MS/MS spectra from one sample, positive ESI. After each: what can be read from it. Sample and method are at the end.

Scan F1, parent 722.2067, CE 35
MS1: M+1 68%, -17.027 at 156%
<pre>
	255.1826,8
	271.0981,13 = C19H13NO+•
	295.3337,5
	347.1678,6
	376.8980,12
	404.3008,6
	411.2332,5 = C29H31O2+
	453.2719,5
	541.1068,100 = C22H23NO15+•
	587.3870,5
	605.2976,16
	618.1083,19
	631.9000,14
	649.5091,5
	671.1570,10
	672.8724,8
	703.2695,13
	704.0085,18
</pre>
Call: Best ion formula, uncertain: C36H36NO15+. Retention time: 3908 s.

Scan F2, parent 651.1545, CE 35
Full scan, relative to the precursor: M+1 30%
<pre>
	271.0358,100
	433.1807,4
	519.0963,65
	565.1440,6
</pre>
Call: Candidate ion formulas, none certain: C23H32N4O16P+ (score 0.16, explains 95%). Retention time: 3909 s.

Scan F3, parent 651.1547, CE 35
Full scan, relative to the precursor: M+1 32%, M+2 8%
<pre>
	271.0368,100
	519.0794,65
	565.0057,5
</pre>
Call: Candidate ion formulas, none certain: C23H32N4O16P+ (score 0.17, explains 83%). Retention time: 3911 s.

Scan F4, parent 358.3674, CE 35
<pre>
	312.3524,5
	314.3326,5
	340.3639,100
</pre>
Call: Best ion formula, uncertain: C22H48NO2+. Some main peaks are unassigned, so the spectrum may be mixed. Retention time: 3932 s.

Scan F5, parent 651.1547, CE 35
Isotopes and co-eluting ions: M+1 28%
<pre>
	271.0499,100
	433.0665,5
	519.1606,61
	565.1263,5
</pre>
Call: Candidate ion formulas, none certain: C23H32N4O16P+ (score 0.08, explains 87%). Retention time: 3933 s.

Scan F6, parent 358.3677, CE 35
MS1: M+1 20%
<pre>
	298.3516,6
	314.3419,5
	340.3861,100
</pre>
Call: Best ion formula, uncertain: C22H48NO2+. Some main peaks are unassigned, so the spectrum may be mixed. Retention time: 3935 s.

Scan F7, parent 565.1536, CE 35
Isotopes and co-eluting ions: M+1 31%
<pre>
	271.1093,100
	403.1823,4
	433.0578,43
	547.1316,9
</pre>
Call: Best ion formula, uncertain: C26H29O14+. This scan alone may not settle the call. Retention time: 3937 s.

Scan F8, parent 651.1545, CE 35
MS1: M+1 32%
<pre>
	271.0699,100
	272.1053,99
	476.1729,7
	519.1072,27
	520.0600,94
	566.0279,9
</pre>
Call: Candidate ion formulas, none certain: C23H32N4O16P+ (score 0.14, explains 79%). Retention time: 3949 s.

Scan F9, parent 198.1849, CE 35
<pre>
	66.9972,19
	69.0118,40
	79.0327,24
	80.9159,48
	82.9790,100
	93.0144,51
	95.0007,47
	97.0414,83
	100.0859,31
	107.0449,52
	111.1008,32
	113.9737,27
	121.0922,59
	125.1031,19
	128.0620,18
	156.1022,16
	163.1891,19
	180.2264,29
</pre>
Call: Best ion formula, uncertain: C12H24NO+. This scan alone may not settle the call. Some main peaks are unassigned, so the spectrum may be mixed. The spectrum may be mixed. Retention time: 3952 s.

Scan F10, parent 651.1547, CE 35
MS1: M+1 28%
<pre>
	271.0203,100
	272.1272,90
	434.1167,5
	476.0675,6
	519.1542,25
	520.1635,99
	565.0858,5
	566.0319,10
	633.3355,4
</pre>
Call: Candidate ion formulas, none certain: C23H32N4O16P+ (score 0.24, explains 79%). Retention time: 3954 s.

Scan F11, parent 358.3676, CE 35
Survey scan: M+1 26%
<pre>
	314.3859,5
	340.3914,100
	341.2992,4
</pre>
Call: Best ion formula, uncertain: C22H48NO2+. Some main peaks are unassigned, so the spectrum may be mixed. Retention time: 3956 s.

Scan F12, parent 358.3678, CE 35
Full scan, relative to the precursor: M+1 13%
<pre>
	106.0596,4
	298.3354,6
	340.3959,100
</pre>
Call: Best ion formula, uncertain: C22H48NO2+. Some main peaks are unassigned, so the spectrum may be mixed. Retention time: 3959 s.

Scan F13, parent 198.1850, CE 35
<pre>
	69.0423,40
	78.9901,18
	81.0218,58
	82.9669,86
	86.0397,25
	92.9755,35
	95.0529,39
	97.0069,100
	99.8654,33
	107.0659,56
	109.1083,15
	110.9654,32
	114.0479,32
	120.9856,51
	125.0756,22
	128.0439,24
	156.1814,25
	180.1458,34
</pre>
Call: Best ion formula, uncertain: C12H24NO+. Some main peaks are unassigned, so the spectrum may be mixed. Retention time: 3971 s.

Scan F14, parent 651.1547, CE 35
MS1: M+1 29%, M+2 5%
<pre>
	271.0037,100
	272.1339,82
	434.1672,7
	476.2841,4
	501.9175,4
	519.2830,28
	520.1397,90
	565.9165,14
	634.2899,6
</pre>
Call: Candidate ion formulas, none certain: C23H32N4O16P+ (score 0.09, explains 61%). Retention time: 3975 s.

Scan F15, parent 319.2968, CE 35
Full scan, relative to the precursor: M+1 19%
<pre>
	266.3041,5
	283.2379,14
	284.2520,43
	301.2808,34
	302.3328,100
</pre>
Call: Best ion formula, uncertain: C20H40NaO+. Some main peaks are unassigned, so the spectrum may be mixed. Retention time: 3978 s.

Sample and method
Listed for the study as a whole: Petroselinum crispum, blank sample
Acquired on: LTQ-FT (Thermo Fisher Scientific)
Run details: treatment: greenhouse grown, 15N labeled; organism: Petroselinum crispum; cultivar: Paramount; tissue: shoot
Title: LC-MS analysis of parsley
